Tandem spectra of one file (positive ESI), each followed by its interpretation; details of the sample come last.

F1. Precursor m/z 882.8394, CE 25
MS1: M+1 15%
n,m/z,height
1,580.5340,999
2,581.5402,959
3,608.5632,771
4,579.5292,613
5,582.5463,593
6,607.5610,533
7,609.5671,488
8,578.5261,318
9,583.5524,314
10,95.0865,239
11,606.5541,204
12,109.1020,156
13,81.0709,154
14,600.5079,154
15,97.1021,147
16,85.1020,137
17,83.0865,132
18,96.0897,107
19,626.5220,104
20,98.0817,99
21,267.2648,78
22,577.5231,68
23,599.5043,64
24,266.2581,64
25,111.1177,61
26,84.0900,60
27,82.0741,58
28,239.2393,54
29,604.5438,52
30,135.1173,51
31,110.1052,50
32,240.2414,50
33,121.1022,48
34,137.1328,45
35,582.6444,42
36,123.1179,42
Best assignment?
Best ion formula, uncertain: C55H110NO6+. What was isolated is the M+2 isotope of that ion. Retention 17.4 min.

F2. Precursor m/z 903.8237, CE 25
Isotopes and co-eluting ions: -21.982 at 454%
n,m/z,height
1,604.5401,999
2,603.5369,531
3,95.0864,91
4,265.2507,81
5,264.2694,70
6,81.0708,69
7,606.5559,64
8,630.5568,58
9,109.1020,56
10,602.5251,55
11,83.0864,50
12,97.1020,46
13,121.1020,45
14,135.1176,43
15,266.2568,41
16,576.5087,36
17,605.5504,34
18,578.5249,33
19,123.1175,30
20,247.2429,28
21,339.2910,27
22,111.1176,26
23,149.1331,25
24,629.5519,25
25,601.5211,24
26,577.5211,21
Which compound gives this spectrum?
The ion is C57H108NO6+. What was isolated is the M+1 isotope of that ion. Retention 17.4 min.

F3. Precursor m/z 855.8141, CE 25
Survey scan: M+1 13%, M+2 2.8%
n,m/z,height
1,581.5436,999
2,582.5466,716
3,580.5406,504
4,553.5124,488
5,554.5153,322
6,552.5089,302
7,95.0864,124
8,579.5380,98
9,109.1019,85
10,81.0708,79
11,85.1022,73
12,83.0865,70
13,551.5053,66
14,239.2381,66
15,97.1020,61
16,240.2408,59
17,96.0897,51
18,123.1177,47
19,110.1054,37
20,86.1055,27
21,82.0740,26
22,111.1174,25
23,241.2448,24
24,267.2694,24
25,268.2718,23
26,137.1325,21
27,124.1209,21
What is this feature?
Best ion formula, uncertain: C52H107N2O6+. Another ion of the same compound would help confirm this. Retention 17.4 min.

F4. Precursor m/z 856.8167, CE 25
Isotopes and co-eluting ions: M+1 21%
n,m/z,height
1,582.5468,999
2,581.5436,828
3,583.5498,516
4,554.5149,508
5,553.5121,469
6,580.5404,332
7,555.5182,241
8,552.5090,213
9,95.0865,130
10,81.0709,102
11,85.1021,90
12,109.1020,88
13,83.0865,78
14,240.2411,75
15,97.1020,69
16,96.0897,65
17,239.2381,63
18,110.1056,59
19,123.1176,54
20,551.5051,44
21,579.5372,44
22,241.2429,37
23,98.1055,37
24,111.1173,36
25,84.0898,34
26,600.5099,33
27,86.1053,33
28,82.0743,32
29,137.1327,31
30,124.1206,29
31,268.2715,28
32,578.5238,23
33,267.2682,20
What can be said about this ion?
Low-mass fragments fit 123.1176 C9H15+, 109.1020 C8H13+, 97.1020 C7H13+, 95.0865 C7H11+, 85.1021 C6H13+, 83.0865 C6H11+, 81.0709 C6H9+. Retention 17.4 min.

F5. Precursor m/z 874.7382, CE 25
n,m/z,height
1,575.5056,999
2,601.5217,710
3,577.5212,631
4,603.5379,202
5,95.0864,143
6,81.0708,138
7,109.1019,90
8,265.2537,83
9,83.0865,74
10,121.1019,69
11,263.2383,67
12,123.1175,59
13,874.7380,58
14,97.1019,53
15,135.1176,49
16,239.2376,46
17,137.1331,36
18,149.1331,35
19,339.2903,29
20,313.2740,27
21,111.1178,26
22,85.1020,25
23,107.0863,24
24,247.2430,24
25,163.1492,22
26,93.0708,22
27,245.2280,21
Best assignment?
Low-mass fragments fit 123.1175 C9H15+, 121.1019 C9H13+, 109.1019 C8H13+, 97.1019 C7H13+, 95.0864 C7H11+, 83.0865 C6H11+, 81.0708 C6H9+. The spectrum may be mixed. Retention 17.4 min.

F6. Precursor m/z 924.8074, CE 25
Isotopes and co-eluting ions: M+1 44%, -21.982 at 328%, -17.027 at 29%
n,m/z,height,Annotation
1,924.8095,999,precursor
2,88.1130,161,
3,642.5538,40,
4,641.5492,25,
5,620.5726,24,
6,625.5212,23,
7,577.5217,20,C37H69O4+
8,95.0864,18,C7H11+
9,603.5359,18,
10,89.1161,18,
11,619.5692,17,C40H75O4+
12,626.5201,16,C40H68NO4+
13,81.0708,14,C6H9+
14,109.1019,13,C8H13+
15,231.1907,11,
16,83.0865,11,C6H11+
17,614.5242,11,
18,135.1173,9,C10H15+
19,654.5562,9,
20,97.1019,9,C7H13+
21,668.5712,9,
22,121.1016,9,C9H13+
23,627.5342,9,
24,640.5317,8,
25,613.5167,8,
26,265.2526,7,
27,604.5415,7,
28,578.5259,7,
29,592.5432,7,
30,651.5415,7,C43H71O4+
31,646.5858,6,
32,653.5518,6,
33,628.5389,6,
34,599.5051,6,
35,85.1018,6,
36,667.5693,5,
What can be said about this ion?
The ion is C59H106NO6+. Class: Glycerolipids. A better scan would help confirm this. Estimated probability 0.96. Retention 17.5 min.

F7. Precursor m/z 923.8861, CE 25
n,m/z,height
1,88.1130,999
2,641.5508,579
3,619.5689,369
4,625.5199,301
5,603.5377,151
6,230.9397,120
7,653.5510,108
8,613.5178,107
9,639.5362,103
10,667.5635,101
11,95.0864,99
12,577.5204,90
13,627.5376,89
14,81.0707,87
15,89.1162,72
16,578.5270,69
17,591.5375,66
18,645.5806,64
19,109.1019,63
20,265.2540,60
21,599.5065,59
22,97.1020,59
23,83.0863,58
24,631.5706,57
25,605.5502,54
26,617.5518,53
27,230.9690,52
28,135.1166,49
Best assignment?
The ion is C58H116NO6+. What was isolated is the M+1 isotope of that ion. The spectrum may be mixed. Retention 17.5 min.

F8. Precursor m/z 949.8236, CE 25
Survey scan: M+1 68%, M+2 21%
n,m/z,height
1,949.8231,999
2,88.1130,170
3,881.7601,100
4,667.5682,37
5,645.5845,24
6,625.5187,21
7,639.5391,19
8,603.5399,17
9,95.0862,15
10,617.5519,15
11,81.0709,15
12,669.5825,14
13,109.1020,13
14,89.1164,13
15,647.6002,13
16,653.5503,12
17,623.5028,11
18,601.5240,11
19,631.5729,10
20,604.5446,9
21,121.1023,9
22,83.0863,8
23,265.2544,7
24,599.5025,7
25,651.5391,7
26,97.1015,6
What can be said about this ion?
The ion is C60H110NaO6+. Another ion of the same compound would help confirm this. Retention 17.5 min.

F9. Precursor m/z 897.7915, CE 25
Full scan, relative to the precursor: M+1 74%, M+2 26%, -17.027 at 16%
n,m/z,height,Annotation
1,897.7909,999,precursor
2,615.5351,35,C38H72NaO4+
3,641.5523,32,C40H74NaO4+
4,613.5192,30,C38H70NaO4+
5,593.5526,26,C36H74NaO4+
6,599.5048,26,C37H68NaO4+
7,627.5362,25,C39H72NaO4+
8,619.5692,23,
9,591.5372,19,
10,577.5214,17,
11,605.5532,16,
12,95.0865,11,C7H11+
13,81.0709,9,C6H9+
14,83.0865,7,C6H11+
15,109.1021,7,C8H13+
16,97.1022,6,C7H13+
17,123.1180,5,C9H15+
Annotation?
Ion C56H106NaO6+, likely [M+Na]+ of C56H106O6; structure open. Estimated probability 0.78. Retention 17.5 min.

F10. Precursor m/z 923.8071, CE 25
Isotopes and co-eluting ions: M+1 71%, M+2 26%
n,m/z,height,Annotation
1,923.8070,999,precursor
2,88.1130,68,
3,641.5518,59,C40H74NaO4+
4,619.5687,41,
5,625.5198,31,C39H70NaO4+
6,603.5381,16,
7,95.0865,12,C7H11+
8,230.9398,12,
9,81.0708,10,C6H9+
10,639.5358,10,C40H72NaO4+
11,653.5488,9,
12,613.5215,9,
13,578.5254,8,
14,627.5349,8,C39H72NaO4+
15,667.5656,7,
16,97.1020,7,C7H13+
17,265.2542,7,C18H33O+
18,83.0864,6,C6H11+
19,577.5234,6,
20,230.9689,6,
21,109.1020,6,C8H13+
22,655.5674,6,C41H76NaO4+
23,605.5524,5,C37H74NaO4+
24,611.5045,5,C38H68NaO4+
25,631.5710,5,
26,89.1164,5,
Annotation?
Best ion formula, uncertain: C58H108NaO6+. Class: Glycerolipids. Estimated probability 0.82. Retention 17.5 min.

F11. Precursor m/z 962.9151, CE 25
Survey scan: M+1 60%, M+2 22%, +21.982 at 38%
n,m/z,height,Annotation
1,102.1286,999,
2,88.1130,824,
3,85.1022,74,C6H13+
4,106.9773,64,
5,650.5197,48,
6,264.2711,45,C18H34N+
7,649.5247,39,
8,655.5688,38,
9,678.5593,35,
10,634.5849,34,
11,656.5715,34,
12,103.1322,31,
13,95.0867,31,
14,97.1021,28,
15,339.2903,26,
16,88.0766,23,
17,610.2201,21,
18,106.9847,21,
19,75.0773,20,
Annotation?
Best ion formula, uncertain: C61H120NO6+. Estimated probability 0.80. Retention 17.5 min.

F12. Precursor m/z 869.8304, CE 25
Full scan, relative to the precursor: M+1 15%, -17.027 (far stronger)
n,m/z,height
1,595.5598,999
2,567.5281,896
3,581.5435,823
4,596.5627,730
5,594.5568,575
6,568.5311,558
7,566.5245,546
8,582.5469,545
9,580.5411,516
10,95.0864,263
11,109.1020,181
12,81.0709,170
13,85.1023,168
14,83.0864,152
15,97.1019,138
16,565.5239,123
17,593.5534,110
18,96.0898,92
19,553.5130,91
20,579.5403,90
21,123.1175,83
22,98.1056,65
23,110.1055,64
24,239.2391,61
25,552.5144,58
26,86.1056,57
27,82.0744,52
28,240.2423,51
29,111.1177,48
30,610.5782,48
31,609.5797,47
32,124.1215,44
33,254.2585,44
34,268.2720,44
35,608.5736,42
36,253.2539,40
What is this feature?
Low-mass fragments fit 123.1175 C9H15+, 109.1020 C8H13+, 97.1019 C7H13+, 95.0864 C7H11+, 85.1023 C6H13+, 83.0864 C6H11+, 81.0709 C6H9+. Retention 17.5 min.

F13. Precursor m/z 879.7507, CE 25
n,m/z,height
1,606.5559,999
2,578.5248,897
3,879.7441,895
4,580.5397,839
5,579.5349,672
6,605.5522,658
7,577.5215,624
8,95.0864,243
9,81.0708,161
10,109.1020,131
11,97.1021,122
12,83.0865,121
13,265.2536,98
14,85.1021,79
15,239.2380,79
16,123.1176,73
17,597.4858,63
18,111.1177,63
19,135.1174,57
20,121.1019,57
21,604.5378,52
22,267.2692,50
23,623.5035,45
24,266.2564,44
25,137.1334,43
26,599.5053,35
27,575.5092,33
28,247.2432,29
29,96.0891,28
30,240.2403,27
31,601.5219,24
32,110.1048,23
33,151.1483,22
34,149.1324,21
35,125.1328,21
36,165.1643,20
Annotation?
Low-mass fragments fit 135.1174 C10H15+, 123.1176 C9H15+, 121.1019 C9H13+, 111.1177 C8H15+, 109.1020 C8H13+, 97.1021 C7H13+, 95.0864 C7H11+, 85.1021 C6H13+, 83.0865 C6H11+, 81.0708 C6H9+. The spectrum may be mixed. Retention 17.5 min.

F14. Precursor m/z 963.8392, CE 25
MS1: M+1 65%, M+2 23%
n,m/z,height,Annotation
1,963.8378,999,precursor
2,681.5823,69,C43H78NaO4+
3,653.5508,53,C41H74NaO4+
4,659.6005,41,
5,625.5196,38,C39H70NaO4+
6,107.0898,36,
7,631.5681,25,C39H76NaO4+
8,603.5379,22,
9,102.1286,15,
10,240.9469,12,
11,95.0864,9,C7H11+
12,83.0864,8,C6H11+
13,81.0709,7,C6H9+
14,97.1019,7,C7H13+
15,265.2537,7,C18H33O+
16,107.0991,7,
17,109.1019,6,C8H13+
18,240.9789,5,
What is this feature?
Best ion formula, uncertain: C61H112NaO6+. Retention 17.5 min.

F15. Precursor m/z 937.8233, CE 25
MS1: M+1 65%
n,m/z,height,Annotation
1,937.8217,999,precursor
2,655.5657,43,
3,681.5826,41,C43H78NaO4+
4,599.5038,41,C37H68NaO4+
5,633.5844,32,
6,577.5216,24,
7,659.6002,23,
8,627.5352,21,C39H72NaO4+
9,102.1286,19,
10,653.5501,17,
11,605.5519,13,C37H74NaO4+
12,95.0865,11,C7H11+
13,625.5198,10,C39H70NaO4+
14,631.5690,9,
15,88.1130,8,
16,81.0707,7,C6H9+
17,83.0865,7,C6H11+
18,109.1020,7,C8H13+
19,97.1020,7,C7H13+
20,265.2531,6,C16H34NaO+
21,603.5355,5,C37H72NaO4+
What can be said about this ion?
Best ion formula, uncertain: C59H110NaO6+. Class: Glycerolipids. Estimated probability 0.81. Retention 17.5 min.

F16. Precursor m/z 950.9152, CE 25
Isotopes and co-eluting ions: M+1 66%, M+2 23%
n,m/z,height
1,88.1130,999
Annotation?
Best ion formula, uncertain: C60H120NO6+. Estimated probability 0.82. Retention 17.6 min.

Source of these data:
Source: Mus musculus
Mass spectrometer: Thermo Q Exactive Plus Orbitrap
Study design: Hepatic lipidomics in mice tests how overexpressed LBP (LBP knock-in) changes liver lipid composition on normal or 16-week high-fat diet. A second set compares wild-type mice after 24 h fasting with and without 3 h N-acetylcysteine treatment.
Genotype: LBP overexpression knock-in (LBP KI/KI)
Method: positive mode, reversed phase C18
Time: 16 weeks
Material: liver
Treatment: high-fat diet
Dataset: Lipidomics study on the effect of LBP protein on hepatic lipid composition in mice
